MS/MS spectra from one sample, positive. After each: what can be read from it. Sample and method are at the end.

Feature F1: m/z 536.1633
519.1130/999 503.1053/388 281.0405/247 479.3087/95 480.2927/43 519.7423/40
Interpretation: Reads as siloxane background ion. A better scan would help confirm this. (p = 0.93). It comes off at 41.9 min.

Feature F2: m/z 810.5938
184.0347/999 750.5565/860(C44H79O7P+•) 751.5629/568(C44H80O7P+ (loss of C2H5NO)) 626.5764/150 627.5490/90 749.6194/72 625.5732/63(C39H77O5+)
Interpretation: Tentative composition C46H85NO8P+. A better scan would help confirm this. (p = 0.78). It comes off at 43.2 min.

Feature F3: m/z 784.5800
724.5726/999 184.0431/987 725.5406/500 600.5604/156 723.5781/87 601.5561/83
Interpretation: Tentative composition C44H83NO8P+. It comes off at 44.0 min.

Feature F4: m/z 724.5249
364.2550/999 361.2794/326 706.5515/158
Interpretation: Tentative composition C41H75NO7P+. It comes off at 42.0 min.

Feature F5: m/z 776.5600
390.2642/999(C23H36NO4+) 184.0177/469 387.3007/371(C22H44O3P+) 418.3055/269(C22H45NO4P+) 758.5897/228 364.2464/219(C21H34NO4+) 185.0069/109 413.3074/96 635.5469/94 416.3135/61(C26H42NO3+) 359.2559/59(C23H35O3+)
Interpretation: A weak lead: PE O-40:7, C45H78NO7P, [M+H]+. A better scan would help confirm this. (p = 0.62). It comes off at 45.2 min.

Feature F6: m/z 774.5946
184.0155/999(C7H7NO3P+) 390.2402/545 385.2339/187(C17H38O7P+) 731.5134/101 756.5866/73(C43H83NO7P+ (loss of H2O)) 198.0403/64(C8H8NO5+) 633.5461/51(C40H73O5+)
Interpretation: Tentative composition C43H85NO8P+. A better scan would help confirm this. (p = 0.62). It comes off at 44.1 min.

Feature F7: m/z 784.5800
724.5400/999(C42H77O7P+•) 725.5276/627 184.0065/406 600.5403/171 601.5493/98 723.6195/92
Interpretation: Tentative composition C44H83NO8P+. (p = 0.83). It comes off at 42.9 min.

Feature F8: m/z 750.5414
364.2468/999(C21H34NO4+) 390.2651/712(C23H36NO4+) 387.2783/468 732.5745/246 361.2650/179 609.5164/67
Interpretation: Tentative composition C43H77NO7P+. (p = 0.58). It comes off at 43.1 min.

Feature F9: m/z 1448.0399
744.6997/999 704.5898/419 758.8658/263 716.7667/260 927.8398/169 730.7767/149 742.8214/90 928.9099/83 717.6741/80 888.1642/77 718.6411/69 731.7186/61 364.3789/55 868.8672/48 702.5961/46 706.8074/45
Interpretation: Tentative composition C82H149N2O14P2+. This ion alone may not settle the call. Some main peaks are unassigned, so the spectrum may be mixed. It comes off at 42.7 min.

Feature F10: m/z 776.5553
390.2747/999(C20H41NO4P+) 387.2975/413 758.5966/127 635.5687/89
Interpretation: Tentative composition C45H79NO7P+. Likely class: Glycerophospholipids. A better scan would help confirm this. (p = 0.88). It comes off at 43.1 min.

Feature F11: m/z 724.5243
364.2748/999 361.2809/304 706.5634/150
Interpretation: Probably PE 36:3, C41H76NO8P, as [M+H-H2O]+. (p = 0.74). It comes off at 44.0 min.

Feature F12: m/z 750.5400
364.2420/999 390.2773/833 387.2767/466(C24H37NO3+•) 732.5494/267 361.2512/208 609.5267/76
Interpretation: Tentative composition C43H77NO7P+. Likely class: Glycerophospholipids. A better scan would help confirm this. (p = 0.82). It comes off at 44.2 min.

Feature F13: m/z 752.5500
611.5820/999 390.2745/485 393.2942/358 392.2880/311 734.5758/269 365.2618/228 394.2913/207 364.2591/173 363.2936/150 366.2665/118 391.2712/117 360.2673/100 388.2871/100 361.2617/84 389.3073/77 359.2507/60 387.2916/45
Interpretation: Tentative composition C43H77NO7P+. The selected precursor is its M+2 isotope peak. It comes off at 45.0 min.

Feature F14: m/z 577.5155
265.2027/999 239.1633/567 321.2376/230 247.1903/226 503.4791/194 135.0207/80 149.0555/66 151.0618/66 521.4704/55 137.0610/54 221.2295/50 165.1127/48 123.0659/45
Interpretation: Composition C37H69O4+; not identified further. A better scan would help confirm this. It comes off at 44.5 min.

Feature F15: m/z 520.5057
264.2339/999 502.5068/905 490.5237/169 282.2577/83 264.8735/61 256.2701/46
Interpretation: Composition C34H66NO2+; not identified further. A better scan would help confirm this. Some main peaks are unassigned, so the spectrum may be mixed. It comes off at 43.9 min.

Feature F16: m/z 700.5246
364.2470/999(C21H34NO4+) 337.2642/276 682.5482/155 390.2442/69
Interpretation: Composition C39H75NO7P+; not identified further. Likely class: Glycerophospholipids. A better scan would help confirm this. (p = 0.97). It comes off at 43.4 min.

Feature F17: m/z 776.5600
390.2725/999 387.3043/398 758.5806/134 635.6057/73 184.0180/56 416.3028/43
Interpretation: Tentative composition C45H79NO7P+. A better scan would help confirm this. Some main peaks are unassigned, so the spectrum may be mixed. It comes off at 44.1 min.

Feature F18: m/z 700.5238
364.2746/999 337.2843/268(C18H42O3P+) 682.5688/139
Interpretation: Tentative composition C39H75NO7P+. A better scan would help confirm this. (p = 0.69). It comes off at 44.4 min.

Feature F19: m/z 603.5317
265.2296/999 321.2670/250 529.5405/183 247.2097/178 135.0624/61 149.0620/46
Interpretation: Composition C39H71O4+; not identified further. A better scan would help confirm this. Some main peaks are unassigned, so the spectrum may be mixed. It comes off at 44.7 min.

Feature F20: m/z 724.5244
364.2839/999(C22H38NO3+) 361.2829/300(C22H37N2O2+) 706.5793/151
Interpretation: Tentative composition C43H70N3O6+. (p = 0.58). It comes off at 42.9 min.

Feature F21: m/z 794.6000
653.5750/999 184.0388/563(C11H6NO2+) 652.6357/203(C45H82NO+) 651.6041/61(C45H79O2+)
Interpretation: Tentative composition C46H85NO7P+. It comes off at 44.4 min.

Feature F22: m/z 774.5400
390.2562/999 385.2699/350(C18H42O6P+) 756.5692/135 184.0119/85 633.5035/42
Interpretation: Tentative composition C45H77NO7P+. (p = 0.82). It comes off at 42.5 min.

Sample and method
Species: Homo sapiens
Instrument: LTQ Orbitrap Velos
Preparation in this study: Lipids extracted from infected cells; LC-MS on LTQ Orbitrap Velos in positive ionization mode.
Run details: material: cells; treatment: icSARS-CoV infection; dose: MOI 5; strain: 2B4; method: lipidomics, positive ionization, LTQ Orbitrap Velos; time: 36 h post-infection
Title: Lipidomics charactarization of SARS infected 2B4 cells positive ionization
